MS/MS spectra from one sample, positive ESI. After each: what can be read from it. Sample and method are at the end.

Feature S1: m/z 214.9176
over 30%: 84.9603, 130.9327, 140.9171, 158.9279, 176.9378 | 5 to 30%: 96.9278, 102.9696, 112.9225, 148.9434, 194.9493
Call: Likely inorganic or metal-containing ion. Elutes at 0.2 min.

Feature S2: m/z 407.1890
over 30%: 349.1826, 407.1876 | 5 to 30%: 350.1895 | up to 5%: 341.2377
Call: Best ion formula, uncertain: C16H32NaO10+. Elutes at 3.4 min.
Assigned peaks: 349.1826 C14H30NaO8+ | 407.1876 C16H32NaO10+ precursor

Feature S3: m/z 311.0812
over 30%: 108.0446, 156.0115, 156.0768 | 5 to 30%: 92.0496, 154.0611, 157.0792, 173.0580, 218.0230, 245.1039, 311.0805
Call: [M+H]+ of C12H14N4O4S, probably Sulfadimethoxine, COc1cc(NS(=O)(=O)c2ccc(N)cc2)nc(OC)n1. Likely class: Benzene and substituted derivatives. Elutes at 4.4 min.
Chance of each structure for C12H14N4O4S [M+H]+: 0.79 Sulfadimethoxine, COc1cc(NS(=O)(=O)c2ccc(N)cc2)nc(OC)n1 | 0.09 sulphamoprine, COc1cc(OC)nc(NS(=O)(=O)c2ccc(N)cc2)n1 | 0.05 Sulfadoxine, COc1ncnc(NS(=O)(=O)c2ccc(N)cc2)c1OC | 0.07 something else
Assigned peaks: 92.0496 C6H6N+ (*c1ccc(N)cc1) | 108.0446 C6H6NO+ | 154.0611 C6H8N3O2+ (*Nc1cc(OC)nc(OC)n1) | 156.0115 C6H6NO2S+ (*S(=O)(=O)c1ccc(N)cc1) | 156.0768 C6H10N3O2+ (*Nc1cc(OC)nc(OC)n1) | 218.0230 C6H8N3O4S+ (*S(=O)(=O)Nc1cc(OC)nc(OC)n1) | 245.1039 C12H13N4O2+ | 311.0805 C12H15N4O4S+ precursor

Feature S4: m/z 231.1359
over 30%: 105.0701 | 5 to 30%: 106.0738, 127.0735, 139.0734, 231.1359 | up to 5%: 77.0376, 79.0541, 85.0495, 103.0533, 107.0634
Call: Ion C11H15N6+, likely [M+H]+ of C11H14N6; structure open. Likely class: Benzene and substituted derivatives. Elutes at 3.6 min.
Chance of each structure for C11H14N6 [M+H]+: 0.50 2-N-[(2-methylphenyl)methyl]-1,3,5-triazine-2,4,6-triamine, Cc1ccccc1CNc1nc(N)nc(N)n1 | 0.04 2-N-[(4-methylphenyl)methyl]-1,3,5-triazine-2,4,6-triamine, Cc1ccc(CNc2nc(N)nc(N)n2)cc1 | 0.46 something else

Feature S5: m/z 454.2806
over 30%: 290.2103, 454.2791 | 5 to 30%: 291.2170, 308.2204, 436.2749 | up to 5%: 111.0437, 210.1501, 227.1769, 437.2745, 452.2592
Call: Ion C24H40NO7+, likely [M+H]+ of C24H39NO7; structure open. Elutes at 4.5 min.
Assigned peaks: 210.1501 C12H20NO2+ | 290.2103 C18H28NO2+ | 291.2170 C15H31O5+ | 454.2791 C24H40NO7+ precursor

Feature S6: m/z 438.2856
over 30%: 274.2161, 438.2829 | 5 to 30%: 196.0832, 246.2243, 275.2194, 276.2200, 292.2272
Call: Best ion formula, uncertain: C24H40NO6+. Elutes at 4.6 min.
Assigned peaks: 274.2161 C18H28NO+ | 292.2272 C18H30NO2+ | 438.2829 C24H40NO6+ precursor

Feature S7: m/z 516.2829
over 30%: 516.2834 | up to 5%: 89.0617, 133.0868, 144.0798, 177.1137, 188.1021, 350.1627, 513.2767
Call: Best ion formula, uncertain: C22H46NO10S+. This scan alone may not settle the call. Elutes at 4.4 min.

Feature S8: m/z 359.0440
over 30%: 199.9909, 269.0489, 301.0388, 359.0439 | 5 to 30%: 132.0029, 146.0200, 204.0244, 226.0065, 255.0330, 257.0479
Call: Ranked ion formulas (unconfirmed): C15H11N4O5S+ (97% of fragment height). Elutes at 0.2 min.

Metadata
Sample origin: Homo sapiens
Acquired on: maXis
Preparation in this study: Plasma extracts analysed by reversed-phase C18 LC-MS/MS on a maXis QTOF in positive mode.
Material: blood plasma
Method: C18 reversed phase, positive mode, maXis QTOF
Data set: ONR - Human-Plasma - QTOF
